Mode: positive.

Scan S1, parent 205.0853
picco 205.0858: 4 C12H13O3+ precursor
picco 177.0546: 4 C10H9O3+ (C2H4 lost)
picco 163.9402: 11
picco 150.0264: 4
picco 149.0230: 100 C8H5O3+ (C4H8 lost)
picco 141.0178: 21
picco 123.0074: 4
picco 87.0444: 16 C4H7O2+ (C8H6O lost)
picco 85.0287: 9 C4H5O2+ (C8H8O lost)
picco 57.0705: 8 C4H9+ (C8H4O3 lost)
Interpretation: Ion formula probably C12H13O3+. Eluted at 7.0 min.
Structure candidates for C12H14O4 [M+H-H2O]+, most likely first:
  Diethyl phthalate, CCOC(=O)c1ccccc1C(=O)OCC, p=0.26
  Monobutyl phthalate, CCCCOC(=O)c1ccccc1C(=O)O, p=0.08
  none of these, p=0.66

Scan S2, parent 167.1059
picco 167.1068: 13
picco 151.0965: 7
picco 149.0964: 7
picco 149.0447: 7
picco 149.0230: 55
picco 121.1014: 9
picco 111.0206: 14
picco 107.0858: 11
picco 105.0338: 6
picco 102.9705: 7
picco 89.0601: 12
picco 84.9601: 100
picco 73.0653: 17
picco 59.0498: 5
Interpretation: Likely formula C10H14O2 ([M+H]+, ion C10H15O2+). Much of the strong signal is not assigned to this ion. Eluted at 7.1 min.

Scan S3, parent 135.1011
picco 107.0493: 7
picco 95.0494: 5
picco 89.0601: 21 C4H9O2+ (C2H6O lost)
picco 73.0653: 100 C4H9O+ (C2H6O2 lost)
picco 69.0340: 6 C4H5O+ (C2H10O2 lost)
picco 59.0498: 4 C3H7O+ (C3H8O2 lost)
Interpretation: Likely 2-(2-Ethoxyethoxy)ethanol, CCOCCOCCO (C6H14O3, [M+H]+). Likely class: Organooxygen compounds. Eluted at 7.1 min.
Structure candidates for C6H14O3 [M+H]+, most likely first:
  2-(2-Ethoxyethoxy)ethanol, CCOCCOCCO, p=0.77
  none of these, p=0.23

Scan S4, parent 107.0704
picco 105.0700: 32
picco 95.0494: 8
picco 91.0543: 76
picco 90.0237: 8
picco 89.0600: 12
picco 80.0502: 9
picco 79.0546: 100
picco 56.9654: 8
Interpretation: Ion formula C4H11O3+; adduct and structure open. A better scan would help confirm this. Much of the strong signal is not assigned to this ion. Eluted at 7.1 min.

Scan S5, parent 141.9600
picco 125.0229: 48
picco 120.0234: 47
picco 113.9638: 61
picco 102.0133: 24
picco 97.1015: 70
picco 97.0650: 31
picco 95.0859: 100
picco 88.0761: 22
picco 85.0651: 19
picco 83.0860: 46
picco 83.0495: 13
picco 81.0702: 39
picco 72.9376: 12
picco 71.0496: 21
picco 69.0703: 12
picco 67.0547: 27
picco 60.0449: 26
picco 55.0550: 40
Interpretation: No annotation. Eluted at 7.1 min.

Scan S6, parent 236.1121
picco 219.0509: 8
picco 219.0300: 10
picco 218.1102: 10
picco 217.1942: 8
picco 190.9522: 10
picco 179.1059: 11
picco 172.9426: 10
picco 162.9681: 6
picco 159.0647: 100 C7H11O4+ (C2H7NO2 lost)
picco 154.9313: 11
picco 113.9636: 12
picco 113.9316: 8
picco 101.0598: 17 C5H9O2+ (C4H9NO4 lost)
picco 90.0215: 6
picco 89.0598: 6 C4H9O2+ (C5H9NO4 lost)
picco 86.0965: 6
picco 84.0810: 12
picco 70.0657: 7
Interpretation: [M+NH4]+ of C9H14O6; best candidate, uncertain: triacetin, CC(=O)OCC(COC(C)=O)OC(C)=O. Eluted at 7.2 min.
Structure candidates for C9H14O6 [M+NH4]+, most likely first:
  triacetin, CC(=O)OCC(COC(C)=O)OC(C)=O, p=0.53
  1,1-diacetyloxypropan-2-yl acetate, CC(=O)OC(C)C(OC(C)=O)OC(C)=O, p=0.07
  none of these, p=0.40

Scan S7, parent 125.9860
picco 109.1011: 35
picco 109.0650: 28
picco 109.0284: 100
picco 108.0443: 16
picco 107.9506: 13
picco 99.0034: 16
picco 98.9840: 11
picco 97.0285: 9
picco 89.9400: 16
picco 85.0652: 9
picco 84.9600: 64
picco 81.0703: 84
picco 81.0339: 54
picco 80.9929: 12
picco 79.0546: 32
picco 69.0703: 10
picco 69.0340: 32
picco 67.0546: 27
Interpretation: Unknown. Eluted at 7.2 min.

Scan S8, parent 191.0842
picco 174.0544: 8
picco 173.0960: 38
picco 172.9425: 10
picco 150.0267: 28
picco 149.0232: 22
picco 145.1010: 25
picco 131.0851: 9
picco 121.0647: 10
picco 119.0491: 29
picco 114.0551: 9 C5H8NO2+ (C2H7NS lost)
picco 109.1012: 7
picco 107.0854: 6
picco 103.0215: 11 C4H7OS+ (C3H8N2O lost)
picco 101.0597: 12 C5H9O2+ (C2H6N2S lost)
picco 95.0857: 11 C7H11+ (H4N2O2S lost)
picco 73.0652: 7 C4H9O+ (C3H6N2OS lost)
picco 59.0498: 100 C3H7O+ (C4H8N2OS lost)
picco 57.0705: 11 C4H9+ (C3H6N2O2S lost)
Interpretation: Ion formula probably C7H15N2O2S+. This spectrum alone may not be enough to confirm it. Eluted at 7.2 min.
Structure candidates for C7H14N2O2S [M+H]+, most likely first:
  S-[2-(3-aminopropanoylamino)ethyl] ethanethioate, CC(=O)SCCNC(=O)CCN, p=0.15
  3-acetamido-N-(2-sulfanylethyl)propanamide, CC(=O)NCCC(=O)NCCS, p=0.03
  none of these, p=0.82

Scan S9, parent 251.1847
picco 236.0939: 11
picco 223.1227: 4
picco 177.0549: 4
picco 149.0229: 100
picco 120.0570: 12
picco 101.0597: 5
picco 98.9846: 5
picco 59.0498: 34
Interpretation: Low-mass fragments fit 59.0498 C3H7O+. Eluted at 7.2 min.

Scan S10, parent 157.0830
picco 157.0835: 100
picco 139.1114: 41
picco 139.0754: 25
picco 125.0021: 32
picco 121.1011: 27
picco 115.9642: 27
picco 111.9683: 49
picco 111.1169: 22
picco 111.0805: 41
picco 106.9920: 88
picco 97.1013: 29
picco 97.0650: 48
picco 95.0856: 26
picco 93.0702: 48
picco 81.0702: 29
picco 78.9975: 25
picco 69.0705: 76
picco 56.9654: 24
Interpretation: Ion formula probably C6H14NaO3+. A better scan would help confirm this. Much of the strong signal is not assigned to this ion. Eluted at 7.2 min.

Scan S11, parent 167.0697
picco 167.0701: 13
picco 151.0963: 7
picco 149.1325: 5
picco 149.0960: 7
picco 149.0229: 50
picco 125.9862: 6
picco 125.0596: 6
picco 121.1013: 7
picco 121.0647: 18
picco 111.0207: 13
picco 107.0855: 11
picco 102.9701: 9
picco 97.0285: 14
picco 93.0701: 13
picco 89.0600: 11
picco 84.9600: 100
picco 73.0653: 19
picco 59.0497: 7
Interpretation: Likely formula C9H10O3 ([M+H]+, ion C9H11O3+). Much of the strong signal is not assigned to this ion. Eluted at 7.2 min.

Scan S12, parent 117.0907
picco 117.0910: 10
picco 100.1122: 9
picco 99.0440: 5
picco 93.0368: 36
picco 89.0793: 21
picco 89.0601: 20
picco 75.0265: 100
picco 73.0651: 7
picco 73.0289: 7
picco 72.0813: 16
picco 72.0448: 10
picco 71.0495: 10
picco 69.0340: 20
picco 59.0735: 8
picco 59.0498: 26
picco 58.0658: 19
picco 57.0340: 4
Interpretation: Ion formula C6H13O2+; adduct and structure open. A better scan would help confirm this. Much of the strong signal is not assigned to this ion. Eluted at 7.2 min.

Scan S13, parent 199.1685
picco 154.0320: 9
picco 121.1012: 5 C9H13+ (C3H10O2 lost)
picco 111.1169: 48 C8H15+ (C4H8O2 lost)
picco 83.0859: 9 C6H11+ (C6H12O2 lost)
picco 74.0970: 18
picco 69.0705: 100 C5H9+ (C7H14O2 lost)
picco 69.0340: 6 C4H5O+ (C8H18O lost)
picco 55.0549: 6 C4H7+ (C8H16O2 lost)
Interpretation: Likely formula C12H22O2 ([M+H]+, ion C12H23O2+). Eluted at 7.2 min.

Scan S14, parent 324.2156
picco 310.1907: 7
picco 295.9845: 36
picco 279.9893: 70
picco 221.8042: 5
picco 158.9193: 6
picco 153.0655: 34
picco 149.0231: 100 C8H5O3+ (C10H25NO lost)
picco 147.9985: 5
picco 133.1008: 14 C10H13+ (C8H17NO4 lost)
picco 129.1030: 5
picco 125.0234: 7 C6H5O3+ (C12H25NO lost)
picco 114.0913: 5
picco 113.9369: 7
picco 86.0967: 12
picco 85.0652: 8 C5H9O+
picco 84.0810: 6
picco 71.0498: 13 C4H7O+
picco 57.0706: 10 C4H9+
Interpretation: [M+NH4]+ of C18H26O4; a weak lead is Dipentyl phthalate, CCCCCOC(=O)c1ccccc1C(=O)OCCCCC or something close to it. Likely class: Benzene and substituted derivatives. Eluted at 7.2 min.
Structure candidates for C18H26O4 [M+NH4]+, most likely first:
  Dipentyl phthalate, CCCCCOC(=O)c1ccccc1C(=O)OCCCCC, p=0.32
  Monoisodecyl phthalate, CC(C)CCCCCCCOC(=O)c1ccccc1C(=O)O, p=0.08
  Decyl hydrogen phthalate, CCCCCCCCCCOC(=O)c1ccccc1C(=O)O, p=0.05
  none of these, p=0.55

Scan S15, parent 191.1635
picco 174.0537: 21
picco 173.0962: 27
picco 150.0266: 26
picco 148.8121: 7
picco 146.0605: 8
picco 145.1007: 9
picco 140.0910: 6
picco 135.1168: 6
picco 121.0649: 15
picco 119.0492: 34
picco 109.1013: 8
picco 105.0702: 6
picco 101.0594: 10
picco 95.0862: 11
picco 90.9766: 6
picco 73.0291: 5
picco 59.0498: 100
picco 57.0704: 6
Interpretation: Ion formula C10H23O3+; adduct and structure open. A better scan would help confirm this. Eluted at 7.2 min.

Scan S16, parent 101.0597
picco 101.0599: 100 C5H9O2+ precursor
picco 88.0234: 7
picco 85.0289: 30 C4H5O2+ (CH4 lost)
picco 84.0449: 4
picco 83.0497: 48 C5H7O+ (H2O lost)
picco 79.0184: 8
picco 78.0318: 5
picco 74.0970: 21
picco 74.0606: 21
picco 70.0131: 6
picco 60.0453: 5
picco 59.0610: 7
picco 59.0499: 41 C3H7O+ (C2H2O lost)
picco 58.0658: 6
picco 57.0705: 8 C4H9+ (CO2 lost)
picco 57.0342: 6 C3H5O+ (C2H4O lost)
picco 56.9654: 25
picco 55.0550: 93 C4H7+ (CH2O2 lost)
Interpretation: Likely formula C5H8O2 ([M+H]+, ion C5H9O2+). A better scan would help confirm this. Eluted at 7.3 min.
Structure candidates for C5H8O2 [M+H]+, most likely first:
  Acetylacetone, CC(=O)CC(C)=O, p=0.31
  Gamma-Valerolactone, CC1CCC(=O)O1, p=0.04
  3,3-Dimethylacrylic acid, CC(C)=CC(=O)O, p=0.03
  Glutaraldehyde, O=CCCCC=O, p=0.03
  Tiglic acid, CC=C(C)C(=O)O, p=0.03
  none of these, p=0.56

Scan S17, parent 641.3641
picco 305.1488: 7 C16H21N2O4+
picco 303.1700: 6 C17H23N2O3+
picco 269.1240: 4 C11H17N4O4+
picco 263.1747: 5 C15H23N2O2+
picco 213.0858: 5 C9H13N2O4+
picco 209.1275: 8 C11H17N2O2+
picco 195.0758: 9 C9H11N2O3+
picco 180.1014: 100 C10H14NO2+
picco 133.0605: 10 C4H9N2O3+
picco 120.0806: 11 C8H10N+
picco 87.0555: 4 C3H7N2O+
picco 70.0656: 11 C4H8N+
Interpretation: Ion formula probably C33H49N6O7+. Eluted at 7.3 min.

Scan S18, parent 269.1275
picco 269.1279: 65 C16H17N2O2+ precursor
picco 252.1205: 13
picco 251.1173: 100 C16H15N2O+ (H2O lost)
picco 238.0856: 13 C15H12NO2+ (CH5N lost)
picco 236.0938: 26 C15H12N2O+•
picco 225.1384: 6 C15H17N2+ (CO2 lost)
picco 224.0548: 38
picco 223.1224: 26 C15H15N2+ (CH2O2 lost)
picco 210.0911: 12 C14H12NO+ (C2H5NO lost)
picco 196.0988: 23 C13H12N2+•
picco 194.0961: 8 C14H12N+ (C2H5NO2 lost)
picco 183.0912: 14 C12H11N2+ (C4H6O2 lost)
picco 140.0702: 6 C7H10NO2+ (C9H7N lost)
picco 130.0649: 14 C9H8N+ (C7H9NO2 lost)
Interpretation: Likely formula C16H16N2O2 ([M+H]+, ion C16H17N2O2+). Eluted at 7.3 min.
Structure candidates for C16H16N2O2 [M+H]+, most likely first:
  Rugulovasine B, CNC1Cc2c[nH]c3cccc(c23)C12C=C(C)C(=O)O2, p=0.48
  CC1=CC2(O)c3cccc4[nH]cc(c34)CC2N(C)C1=O, p=0.17
  none of these, p=0.35

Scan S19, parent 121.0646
picco 121.0647: 100 C8H9O+ precursor
picco 103.9557: 7
picco 103.0544: 7 C8H7+ (H2O lost)
picco 95.0495: 26 C6H7O+ (C2H2 lost)
picco 93.0701: 46 C7H9+ (CO lost)
picco 93.0576: 8
picco 91.0546: 13 C7H7+ (CH2O lost)
picco 88.0235: 27
picco 84.9600: 66
picco 79.0546: 14 C6H7+ (C2H2O lost)
picco 79.0182: 53 C5H3O+ (C3H6 lost)
picco 70.0134: 7
picco 65.0394: 5 C5H5+ (C3H4O lost)
picco 59.0496: 28
picco 56.9653: 23
Interpretation: Ion formula C8H9O+; adduct and structure open. Eluted at 7.3 min.

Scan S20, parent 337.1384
picco 295.9839: 12
picco 225.0585: 6
picco 224.0545: 95 C10H10NO5+ (C6H11NO lost)
picco 114.0912: 100 C6H12NO+
picco 86.0968: 5 C5H12N+
Interpretation: Ion formula probably C16H21N2O6+. This ion alone may not settle the call. Eluted at 7.3 min.

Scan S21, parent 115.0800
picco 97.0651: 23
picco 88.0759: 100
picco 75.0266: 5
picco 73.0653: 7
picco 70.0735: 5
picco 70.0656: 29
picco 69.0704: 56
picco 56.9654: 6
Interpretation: No confident match or formula. Eluted at 7.3 min.

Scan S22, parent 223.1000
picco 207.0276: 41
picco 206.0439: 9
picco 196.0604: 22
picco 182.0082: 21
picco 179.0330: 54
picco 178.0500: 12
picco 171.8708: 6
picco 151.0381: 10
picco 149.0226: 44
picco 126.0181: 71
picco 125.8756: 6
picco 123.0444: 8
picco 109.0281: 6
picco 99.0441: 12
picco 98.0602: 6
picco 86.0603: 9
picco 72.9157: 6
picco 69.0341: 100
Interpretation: No confident match or formula. Eluted at 7.3 min.

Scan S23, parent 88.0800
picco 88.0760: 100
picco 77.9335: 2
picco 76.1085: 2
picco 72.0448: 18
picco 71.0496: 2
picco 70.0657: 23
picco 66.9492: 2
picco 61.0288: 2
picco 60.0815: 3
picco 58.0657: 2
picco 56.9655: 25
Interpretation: Unassigned. Eluted at 7.4 min.

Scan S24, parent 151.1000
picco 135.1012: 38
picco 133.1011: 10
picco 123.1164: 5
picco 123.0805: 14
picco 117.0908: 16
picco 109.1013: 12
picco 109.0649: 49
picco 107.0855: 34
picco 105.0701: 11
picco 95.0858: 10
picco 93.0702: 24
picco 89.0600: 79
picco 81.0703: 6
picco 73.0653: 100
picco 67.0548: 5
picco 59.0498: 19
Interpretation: Low-mass fragments fit 123.0805 C8H11O+, 109.1013 C8H13+, 109.0649 C7H9O+, 107.0855 C8H11+, 105.0701 C8H9+, 95.0858 C7H11+, 93.0702 C7H9+, 81.0703 C6H9+. Eluted at 7.4 min.

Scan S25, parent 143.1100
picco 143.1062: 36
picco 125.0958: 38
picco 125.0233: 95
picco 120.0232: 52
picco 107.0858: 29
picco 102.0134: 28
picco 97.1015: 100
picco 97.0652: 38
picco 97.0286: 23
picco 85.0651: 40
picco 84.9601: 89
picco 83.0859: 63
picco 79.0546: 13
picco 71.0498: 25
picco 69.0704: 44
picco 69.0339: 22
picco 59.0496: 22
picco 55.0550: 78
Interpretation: Unassigned. Eluted at 7.4 min.

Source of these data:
Organisms in the study include: Bacteria, Fungi
MS platform: Q Exactive Plus
Material: building material coupon swab
Setting: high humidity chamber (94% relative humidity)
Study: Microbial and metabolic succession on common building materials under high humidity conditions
Tags: metabolomics, built environment
